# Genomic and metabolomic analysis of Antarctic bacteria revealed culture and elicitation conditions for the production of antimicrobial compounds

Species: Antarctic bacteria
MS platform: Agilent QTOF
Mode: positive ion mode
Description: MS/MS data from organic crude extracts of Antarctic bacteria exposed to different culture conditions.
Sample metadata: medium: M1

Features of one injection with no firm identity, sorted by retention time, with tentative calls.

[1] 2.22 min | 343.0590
58.0650 = 44 C3H8N+
69.0317 = 9 C4H5O+
74.0138 = 14
84.9848 = 3
108.9832 = 100
109.9878 = 13
110.9797 = 16
144.9603 = 82 C6H3Cl2+ loss of C9H14N2O3
145.9628 = 7
146.9563 = 56
147.9626 = 4
172.9537 = 11 C7H3Cl2O+ loss of C8H14N2O2
174.9572 = 7
Result: Ion formula probably C15H17Cl2N2O3+.

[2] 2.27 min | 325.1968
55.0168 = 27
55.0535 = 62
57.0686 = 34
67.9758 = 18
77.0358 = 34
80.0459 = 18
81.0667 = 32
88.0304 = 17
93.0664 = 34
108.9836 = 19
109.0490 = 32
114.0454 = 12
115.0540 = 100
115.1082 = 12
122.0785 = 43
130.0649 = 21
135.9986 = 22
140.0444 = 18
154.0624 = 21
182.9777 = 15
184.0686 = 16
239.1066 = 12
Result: Fragments with one fitting formula: 130.0649 C9H8N+, 115.0540 C9H7+, 57.0686 C4H9+, 55.0535 C4H7+, 55.0168 C3H3O+.

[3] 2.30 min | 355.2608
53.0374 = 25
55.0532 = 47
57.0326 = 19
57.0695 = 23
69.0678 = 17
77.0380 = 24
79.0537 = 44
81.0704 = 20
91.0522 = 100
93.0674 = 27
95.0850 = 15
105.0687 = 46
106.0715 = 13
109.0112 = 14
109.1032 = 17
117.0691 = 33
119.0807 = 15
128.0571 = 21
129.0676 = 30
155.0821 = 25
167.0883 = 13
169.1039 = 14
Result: Ion formula probably C24H35O2+. This ion alone may not settle the call. Some main peaks are unassigned, so the spectrum may be mixed.

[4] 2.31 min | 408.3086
55.0551 = 35 C4H7+
65.0388 = 50 C5H5+
79.0540 = 36 C6H7+
81.0703 = 22 C6H9+
85.0658 = 21 C5H9O+
91.0524 = 78 C7H7+
93.0685 = 72 C7H9+
105.0702 = 76 C8H9+
108.0844 = 22
119.0845 = 100 C9H11+
121.1022 = 25 C9H13+
128.0609 = 19
129.0708 = 23 C10H9+
131.0449 = 21
132.0941 = 31
142.0746 = 52
145.1023 = 41 C11H13+
157.0948 = 27
171.1148 = 35 C13H15+
173.1290 = 21
277.0827 = 26
284.1477 = 27
Result: Ion formula probably C24H42NO4+.

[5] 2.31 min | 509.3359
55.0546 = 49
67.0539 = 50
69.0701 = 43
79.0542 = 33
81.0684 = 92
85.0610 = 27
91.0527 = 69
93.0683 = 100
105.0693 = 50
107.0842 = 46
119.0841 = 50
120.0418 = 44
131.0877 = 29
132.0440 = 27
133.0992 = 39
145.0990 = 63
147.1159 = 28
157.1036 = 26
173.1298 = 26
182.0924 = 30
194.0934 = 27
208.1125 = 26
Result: Fragments with one fitting formula: 79.0542 C6H7+, 69.0701 C5H9+, 55.0546 C4H7+.

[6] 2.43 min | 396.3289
55.0535 = 41 C4H7+
57.0688 = 100 C4H9+
69.0462 = 14
71.0458 = 11
71.0822 = 14
83.0881 = 13
89.0605 = 61 C4H9O2+
91.0494 = 6
106.0689 = 19
129.0632 = 28
144.0385 = 19
144.0662 = 25
156.0728 = 25
158.1003 = 17
174.0893 = 9
198.0367 = 11
199.0794 = 6
199.1525 = 9
231.0276 = 6
238.0413 = 10
282.1005 = 8
301.1353 = 13
Result: Ion formula probably C20H46NO6+. Likely class: Organooxygen compounds. A better scan would help confirm this.

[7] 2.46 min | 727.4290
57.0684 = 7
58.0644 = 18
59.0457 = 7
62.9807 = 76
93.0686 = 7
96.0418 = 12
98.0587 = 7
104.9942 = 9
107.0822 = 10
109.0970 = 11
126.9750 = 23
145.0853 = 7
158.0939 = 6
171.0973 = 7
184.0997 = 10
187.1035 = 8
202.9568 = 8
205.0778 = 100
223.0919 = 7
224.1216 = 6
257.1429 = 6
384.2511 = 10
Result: Fragments with one fitting formula: 58.0644 C3H8N+, 57.0684 C4H9+.

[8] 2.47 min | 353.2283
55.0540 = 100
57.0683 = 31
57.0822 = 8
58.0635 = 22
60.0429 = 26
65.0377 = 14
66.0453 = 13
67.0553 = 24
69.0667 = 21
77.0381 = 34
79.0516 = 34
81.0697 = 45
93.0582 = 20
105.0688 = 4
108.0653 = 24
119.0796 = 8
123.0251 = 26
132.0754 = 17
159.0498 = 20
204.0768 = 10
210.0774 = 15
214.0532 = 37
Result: Ion formula probably C20H33O5+. A better scan would help confirm this. Some main peaks are unassigned, so the spectrum may be mixed.

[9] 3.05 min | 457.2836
55.0525 = 8 C4H7+
57.0695 = 100 C4H9+
58.0711 = 7
67.0519 = 5
68.9918 = 7
77.0342 = 4
83.0024 = 3
91.0520 = 15
95.0569 = 3
104.0605 = 11
109.1001 = 7 C8H13+
117.0663 = 6
119.0843 = 7 C9H11+
129.0692 = 5 C10H9+
133.0956 = 4
141.0037 = 3
143.0806 = 6
170.0583 = 5
172.9503 = 4
289.0959 = 6 C16H18O3P+ loss of C12H24
Result: Ion formula probably C28H42O3P+. This ion alone may not settle the call.

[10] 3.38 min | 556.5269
55.0528 = 14 C4H7+
57.0692 = 100 C4H9+
58.0718 = 5
67.0527 = 6 C5H7+
69.0694 = 8 C5H9+
70.0641 = 37
71.0846 = 24 C5H11+
81.0730 = 6
82.0712 = 6
83.0846 = 7 C6H11+
85.0988 = 5
86.0572 = 3
86.0936 = 11
87.0422 = 3
88.0753 = 41
93.0718 = 3
95.0835 = 5
102.0890 = 19
179.8026 = 4
198.1317 = 3
256.2576 = 4
283.2555 = 5
Result: Ion formula probably C34H70NO4+.
